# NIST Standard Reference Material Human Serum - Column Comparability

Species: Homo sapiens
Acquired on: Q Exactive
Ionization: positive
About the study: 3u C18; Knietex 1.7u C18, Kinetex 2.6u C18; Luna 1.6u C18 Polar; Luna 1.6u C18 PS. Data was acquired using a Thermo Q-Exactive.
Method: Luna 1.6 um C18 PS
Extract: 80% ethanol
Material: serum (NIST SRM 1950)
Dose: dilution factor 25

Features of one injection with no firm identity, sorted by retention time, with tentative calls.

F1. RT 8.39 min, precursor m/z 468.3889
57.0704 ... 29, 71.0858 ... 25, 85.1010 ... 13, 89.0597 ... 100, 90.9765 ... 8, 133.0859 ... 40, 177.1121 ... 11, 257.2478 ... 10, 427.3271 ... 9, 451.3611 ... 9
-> Tentatively Hexaethylene glycol monododecyl ether, CCCCCCCCCCCCOCCOCCOCCOCCOCCOCCO or a related isomer (C24H50O7, [M+NH4]+).
Fragment ions: 57.0704 C4H9+; 71.0858 C5H11+; 85.1010 C6H13+; 257.2478 C16H33O2+; 451.3611 C24H51O7+ loss of NH3
Structure candidates for C24H50O7 [M+NH4]+, most likely first: Hexaethylene glycol monododecyl ether, CCCCCCCCCCCCOCCOCCOCCOCCOCCOCCO 0.55; other 0.45

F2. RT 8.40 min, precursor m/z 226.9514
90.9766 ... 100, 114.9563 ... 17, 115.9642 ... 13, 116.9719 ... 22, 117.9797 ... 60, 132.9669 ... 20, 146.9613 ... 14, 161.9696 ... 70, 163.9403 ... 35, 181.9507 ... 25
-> Likely inorganic or metal-containing ion.

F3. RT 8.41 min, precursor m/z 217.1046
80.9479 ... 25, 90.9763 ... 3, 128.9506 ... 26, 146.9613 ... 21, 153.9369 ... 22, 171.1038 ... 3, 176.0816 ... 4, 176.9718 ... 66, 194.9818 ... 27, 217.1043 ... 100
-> Likely inorganic or metal-containing ion.

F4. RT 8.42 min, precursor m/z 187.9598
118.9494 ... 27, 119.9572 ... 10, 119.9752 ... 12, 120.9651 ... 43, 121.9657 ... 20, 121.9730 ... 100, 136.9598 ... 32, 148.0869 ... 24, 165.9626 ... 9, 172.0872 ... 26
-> Likely inorganic or metal-containing ion.

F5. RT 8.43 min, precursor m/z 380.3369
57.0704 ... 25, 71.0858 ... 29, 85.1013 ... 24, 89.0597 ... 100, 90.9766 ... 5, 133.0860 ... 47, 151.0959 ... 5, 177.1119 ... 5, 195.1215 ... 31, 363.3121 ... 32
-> Likely 3,6,9,12-Tetraoxatetracosan-1-ol, CCCCCCCCCCCCOCCOCCOCCOCCO or a close isomer (C20H42O5, [M+NH4]+).
Fragment ions: 57.0704 C4H9+; 71.0858 C5H11+; 85.1013 C6H13+; 151.0959 C6H15O4+
Structure candidates for C20H42O5 [M+NH4]+, most likely first: 3,6,9,12-Tetraoxatetracosan-1-ol, CCCCCCCCCCCCOCCOCCOCCOCCO 0.79; 2-[2-[2-[2-(5-methylundecoxy)ethoxy]ethoxy]ethoxy]ethanol, CCCCCCC(C)CCCCOCCOCCOCCOCCO 0.05; other 0.16

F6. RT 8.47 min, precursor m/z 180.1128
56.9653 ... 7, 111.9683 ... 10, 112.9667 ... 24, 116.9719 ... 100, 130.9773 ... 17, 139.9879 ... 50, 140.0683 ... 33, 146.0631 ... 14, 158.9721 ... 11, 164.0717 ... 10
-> Best ion formula, uncertain: C9H14N3O+. This ion alone may not settle the call. Much of the strong signal is not assigned to this ion.

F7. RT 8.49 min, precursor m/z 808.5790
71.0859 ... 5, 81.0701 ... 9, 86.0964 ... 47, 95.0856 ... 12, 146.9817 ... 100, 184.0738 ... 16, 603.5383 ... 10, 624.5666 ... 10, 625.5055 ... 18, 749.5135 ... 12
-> Ion C44H84NNaO8P+, likely [M+Na]+ of C44H84NO8P; structure open.
Fragment ions: 71.0859 C5H11+; 81.0701 C6H9+; 86.0964 C5H12N+; 95.0856 C7H11+; 146.9817 C2H5NaO4P+; 624.5666 C40H75NNaO2+ loss of C4H9O6P

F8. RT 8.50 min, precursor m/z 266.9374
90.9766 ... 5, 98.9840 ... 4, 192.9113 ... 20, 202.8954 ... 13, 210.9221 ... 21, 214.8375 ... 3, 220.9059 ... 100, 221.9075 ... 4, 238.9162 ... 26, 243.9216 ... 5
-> Likely inorganic or metal-containing ion.

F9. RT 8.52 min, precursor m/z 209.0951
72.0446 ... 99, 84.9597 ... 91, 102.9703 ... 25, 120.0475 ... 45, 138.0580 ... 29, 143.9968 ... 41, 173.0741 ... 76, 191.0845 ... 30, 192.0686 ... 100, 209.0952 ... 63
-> Best ion formula, uncertain: C7H17N2O3S+. The call may need more than this one scan.
Fragment ions: 72.0446 C3H6NO+ loss of C4H11NO2S; 120.0475 C4H10NOS+ loss of C3H7NO2; 138.0580 C4H12NO2S+ loss of C3H5NO; 173.0741 C7H13N2OS+ loss of 2 H2O; 191.0845 C7H15N2O2S+ loss of H2O; 192.0686 C7H14NO3S+ loss of NH3; 209.0952 C7H17N2O3S+ precursor

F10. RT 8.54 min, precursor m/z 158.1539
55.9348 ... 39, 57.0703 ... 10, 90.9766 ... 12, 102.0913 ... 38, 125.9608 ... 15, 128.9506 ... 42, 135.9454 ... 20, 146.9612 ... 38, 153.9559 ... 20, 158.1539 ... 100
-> Ion C9H20NO+, likely [M+H]+ of C9H19NO; structure open. Much of the strong signal is not assigned to this ion.

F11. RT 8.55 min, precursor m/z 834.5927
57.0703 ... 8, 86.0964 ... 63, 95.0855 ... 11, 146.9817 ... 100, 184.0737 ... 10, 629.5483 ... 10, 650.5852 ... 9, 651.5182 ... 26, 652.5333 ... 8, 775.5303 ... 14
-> Ion C46H86NNaO8P+, likely [M+Na]+ of C46H86NO8P; structure open.
Fragment ions: 57.0703 C4H9+; 86.0964 C5H12N+; 95.0855 C7H11+; 146.9817 C2H5NaO4P+

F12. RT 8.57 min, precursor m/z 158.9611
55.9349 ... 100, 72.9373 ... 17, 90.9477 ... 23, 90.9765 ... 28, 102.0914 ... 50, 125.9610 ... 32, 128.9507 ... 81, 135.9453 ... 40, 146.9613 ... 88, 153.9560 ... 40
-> Likely inorganic or metal-containing ion.

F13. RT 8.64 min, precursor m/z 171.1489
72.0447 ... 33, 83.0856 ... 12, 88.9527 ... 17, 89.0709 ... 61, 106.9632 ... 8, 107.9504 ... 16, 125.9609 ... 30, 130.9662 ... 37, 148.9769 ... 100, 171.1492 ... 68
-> Best ion formula, uncertain: C9H19N2O+. Much of the strong signal is not assigned to this ion.

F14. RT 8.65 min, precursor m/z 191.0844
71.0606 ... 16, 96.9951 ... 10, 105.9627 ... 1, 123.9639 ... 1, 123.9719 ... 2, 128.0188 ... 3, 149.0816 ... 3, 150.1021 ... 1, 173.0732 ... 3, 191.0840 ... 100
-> Losses from the precursor: H2O to 173.0732. Formula: undetermined. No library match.

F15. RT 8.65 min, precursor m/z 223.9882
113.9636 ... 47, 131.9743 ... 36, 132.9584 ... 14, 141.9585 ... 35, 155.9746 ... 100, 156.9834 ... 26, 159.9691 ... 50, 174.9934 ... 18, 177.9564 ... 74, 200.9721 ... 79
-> Likely inorganic or metal-containing ion.

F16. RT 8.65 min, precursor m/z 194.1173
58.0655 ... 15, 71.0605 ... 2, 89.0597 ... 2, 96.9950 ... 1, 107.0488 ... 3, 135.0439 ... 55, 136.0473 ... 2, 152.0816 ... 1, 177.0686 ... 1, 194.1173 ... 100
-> Ion C11H16NO2+, likely [M]+ of C11H16NO2; structure open.
Fragment ions: 58.0655 C3H8N+ loss of C8H8O2; 107.0488 C7H7O+ loss of C4H9NO; 135.0439 C8H7O2+ loss of C3H9N; 194.1173 C11H16NO2+ precursor
Structure candidates for C11H16NO2 [M]+, most likely first: (4-carboxyphenyl)methyl-trimethylazanium, C[N+](C)(C)Cc1ccc(C(=O)O)cc1 0.56; (3-carboxyphenyl)methyl-trimethylazanium, C[N+](C)(C)Cc1cccc(C(=O)O)c1 0.06; other 0.38

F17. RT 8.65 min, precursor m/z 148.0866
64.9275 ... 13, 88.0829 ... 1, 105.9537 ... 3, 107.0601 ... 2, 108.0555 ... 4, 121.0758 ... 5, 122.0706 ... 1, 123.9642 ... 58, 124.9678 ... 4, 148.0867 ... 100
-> Best ion formula, uncertain: C8H10N3+. This scan alone may not settle the call.

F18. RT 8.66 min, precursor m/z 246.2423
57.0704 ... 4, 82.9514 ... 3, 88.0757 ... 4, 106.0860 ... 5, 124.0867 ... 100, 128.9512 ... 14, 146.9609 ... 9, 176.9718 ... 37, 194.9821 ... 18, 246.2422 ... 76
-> Best ion formula, uncertain: C14H32NO2+. This scan alone may not settle the call. Much of the strong signal is not assigned to this ion.

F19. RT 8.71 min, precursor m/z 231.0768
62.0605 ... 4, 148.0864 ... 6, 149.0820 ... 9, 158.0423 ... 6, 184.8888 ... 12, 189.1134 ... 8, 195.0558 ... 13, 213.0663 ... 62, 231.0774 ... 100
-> Losses from the precursor: H2O to 213.0663, 2 H2O to 195.0558. Candidate ion formulas, none certain: C12H11N2O3+ (49% of fragment height). If right, neutral C12H10N2O3, [M+H]+. Assuming C12H11N2O3+: fragments: 213.0663 C12H9N2O2+, 195.0558 C12H7N2O+. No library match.

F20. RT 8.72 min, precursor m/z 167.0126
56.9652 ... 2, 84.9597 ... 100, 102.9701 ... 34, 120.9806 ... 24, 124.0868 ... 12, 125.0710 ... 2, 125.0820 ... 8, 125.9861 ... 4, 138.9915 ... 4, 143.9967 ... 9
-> Likely inorganic or metal-containing ion.

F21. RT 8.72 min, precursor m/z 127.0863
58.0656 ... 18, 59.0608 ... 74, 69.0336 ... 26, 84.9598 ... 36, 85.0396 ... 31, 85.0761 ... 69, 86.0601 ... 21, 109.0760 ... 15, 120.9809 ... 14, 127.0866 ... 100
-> Ion C6H11N2O+, likely [M+H]+ of C6H10N2O; structure open.
Fragment ions: 58.0656 C3H8N+ loss of C3H3NO; 59.0608 C2H7N2+ loss of C4H4O; 69.0336 C4H5O+ loss of C2H6N2; 85.0396 C3H5N2O+ loss of C3H6; 85.0761 C4H9N2+ loss of C2H2O; 86.0601 C4H8NO+ loss of C2H3N; 109.0760 C6H9N2+ loss of H2O; 127.0866 C6H11N2O+ precursor
Structure candidates for C6H10N2O [M+H]+, most likely first: 2,4-dimethyl-4,5-dihydro-1H-pyrimidin-6-one, CC1=NC(C)CC(=O)N1 0.28; CC=CC(=O)NC(C)=N (in silico) 0.03; other 0.69

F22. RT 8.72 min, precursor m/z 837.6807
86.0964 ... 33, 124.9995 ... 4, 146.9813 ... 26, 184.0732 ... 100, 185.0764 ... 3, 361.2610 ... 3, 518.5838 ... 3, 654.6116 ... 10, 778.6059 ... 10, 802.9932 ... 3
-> Best ion formula, uncertain: C47H95N2NaO6P+.
Fragment ions: 86.0964 C5H12N+; 146.9813 C2H5NaO4P+; 778.6059 C44H86NNaO6P+ loss of C3H9N

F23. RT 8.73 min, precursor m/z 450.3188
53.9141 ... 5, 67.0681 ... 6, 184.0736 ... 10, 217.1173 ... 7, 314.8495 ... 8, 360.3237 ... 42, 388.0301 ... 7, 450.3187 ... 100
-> Best ion formula, uncertain: C24H45NNaO5+. This ion alone may not settle the call.
Fragment ions: 360.3237 C22H43NNaO+ loss of C2H2O4; 450.3187 C24H45NNaO5+ precursor

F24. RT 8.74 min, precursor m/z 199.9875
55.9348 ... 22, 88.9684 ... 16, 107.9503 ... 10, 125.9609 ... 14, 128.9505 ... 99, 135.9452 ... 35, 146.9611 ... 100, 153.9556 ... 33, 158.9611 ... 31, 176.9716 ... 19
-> Likely inorganic or metal-containing ion.

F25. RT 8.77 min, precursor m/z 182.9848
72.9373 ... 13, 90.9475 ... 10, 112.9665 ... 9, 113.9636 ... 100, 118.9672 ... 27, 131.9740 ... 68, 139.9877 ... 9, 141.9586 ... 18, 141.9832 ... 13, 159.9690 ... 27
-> Likely inorganic or metal-containing ion.

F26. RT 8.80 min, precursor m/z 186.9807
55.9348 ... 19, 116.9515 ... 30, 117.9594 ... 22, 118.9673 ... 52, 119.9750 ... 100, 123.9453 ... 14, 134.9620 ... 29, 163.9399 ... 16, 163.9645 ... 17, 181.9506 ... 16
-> Likely inorganic or metal-containing ion.

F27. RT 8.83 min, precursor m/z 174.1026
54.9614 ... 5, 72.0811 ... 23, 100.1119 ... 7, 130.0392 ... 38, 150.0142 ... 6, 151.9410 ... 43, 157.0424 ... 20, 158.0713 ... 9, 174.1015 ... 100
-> Best ion formula, uncertain: C10H12N3+.

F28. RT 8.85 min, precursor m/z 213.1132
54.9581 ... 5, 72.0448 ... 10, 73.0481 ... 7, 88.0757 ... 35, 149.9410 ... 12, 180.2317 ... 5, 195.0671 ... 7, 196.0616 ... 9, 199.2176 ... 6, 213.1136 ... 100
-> Likely inorganic or metal-containing ion. This scan alone may not settle the call.

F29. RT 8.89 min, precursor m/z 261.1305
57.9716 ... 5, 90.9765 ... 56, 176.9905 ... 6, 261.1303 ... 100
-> Best ion formula, uncertain: C10H22NaO6+. This ion alone may not settle the call.

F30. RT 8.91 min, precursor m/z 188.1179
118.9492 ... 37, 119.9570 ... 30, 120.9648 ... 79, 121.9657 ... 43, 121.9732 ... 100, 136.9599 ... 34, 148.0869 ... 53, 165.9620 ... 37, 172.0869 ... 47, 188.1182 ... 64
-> Best ion formula, uncertain: C11H14N3+. The call may need more than this one scan. Much of the strong signal is not assigned to this ion.
